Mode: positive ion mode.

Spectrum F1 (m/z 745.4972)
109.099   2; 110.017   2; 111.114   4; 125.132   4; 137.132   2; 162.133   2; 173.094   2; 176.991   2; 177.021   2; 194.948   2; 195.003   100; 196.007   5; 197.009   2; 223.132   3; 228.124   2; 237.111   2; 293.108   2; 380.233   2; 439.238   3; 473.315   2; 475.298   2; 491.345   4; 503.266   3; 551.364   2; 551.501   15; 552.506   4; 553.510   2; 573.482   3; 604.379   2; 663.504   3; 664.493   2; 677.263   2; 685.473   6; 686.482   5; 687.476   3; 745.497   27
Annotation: Tentative composition C38H75NaO10P+. A better scan would help confirm this. RT = 558 s.
Annotated peaks: m/z 195.003 C3H9NaO6P+ | m/z 685.473 C36H71NaO8P+ | m/z 745.497 C38H75NaO10P+ precursor

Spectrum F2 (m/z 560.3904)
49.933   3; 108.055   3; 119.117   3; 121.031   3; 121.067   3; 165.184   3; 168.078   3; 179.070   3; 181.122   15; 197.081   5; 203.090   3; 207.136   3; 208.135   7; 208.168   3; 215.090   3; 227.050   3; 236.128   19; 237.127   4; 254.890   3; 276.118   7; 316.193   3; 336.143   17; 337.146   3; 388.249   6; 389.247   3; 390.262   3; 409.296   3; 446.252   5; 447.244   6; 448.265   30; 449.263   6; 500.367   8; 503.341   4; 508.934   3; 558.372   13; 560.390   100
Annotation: Likely formula C31H55NO6 ([M+Na]+, ion C31H55NNaO6+). A better scan would help confirm this. RT = 561 s.
Annotated peaks: m/z 168.078 C10H11NNa+ | m/z 197.081 C10H13O4+ | m/z 208.135 C12H18NO2+ | m/z 276.118 C13H19NNaO4+ | m/z 336.143 C15H23NNaO6+ | m/z 388.249 C21H35NNaO4+ | m/z 446.252 C23H37NNaO6+ | m/z 448.265 C23H39NNaO6+ | m/z 500.367 C29H51NNaO4+ | m/z 503.341 C28H48NaO6+ | m/z 560.390 C31H55NNaO6+ precursor

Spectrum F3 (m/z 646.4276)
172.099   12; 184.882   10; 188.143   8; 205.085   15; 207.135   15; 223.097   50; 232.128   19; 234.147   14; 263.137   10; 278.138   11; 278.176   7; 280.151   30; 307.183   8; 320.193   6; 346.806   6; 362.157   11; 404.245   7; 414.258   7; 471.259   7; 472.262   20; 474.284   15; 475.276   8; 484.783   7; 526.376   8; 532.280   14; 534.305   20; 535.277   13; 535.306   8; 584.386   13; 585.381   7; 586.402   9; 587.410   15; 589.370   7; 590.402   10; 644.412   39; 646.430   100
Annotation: Tentative composition C35H61NNaO8+. A better scan would help confirm this. RT = 562 s.
Annotated peaks: m/z 207.135 C11H20NaO2+ | m/z 232.128 C12H19NNaO2+ | m/z 280.151 C13H23NNaO4+ | m/z 362.157 C17H25NNaO6+ | m/z 472.262 C25H39NNaO6+ | m/z 474.284 C25H41NNaO6+ | m/z 534.305 C27H45NNaO8+ | m/z 584.386 C33H55NNaO6+ | m/z 585.381 C33H54NaO7+ | m/z 586.402 C33H57NNaO6+ | m/z 589.370 C32H54NaO8+ | m/z 646.430 C35H61NNaO8+ precursor

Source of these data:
Source given for the study: environmental samples
Acquired on: maXis
Preparation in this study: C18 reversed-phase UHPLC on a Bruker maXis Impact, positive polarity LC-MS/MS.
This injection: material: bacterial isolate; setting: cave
Project: Cave Bacteria Metabolic Profiling
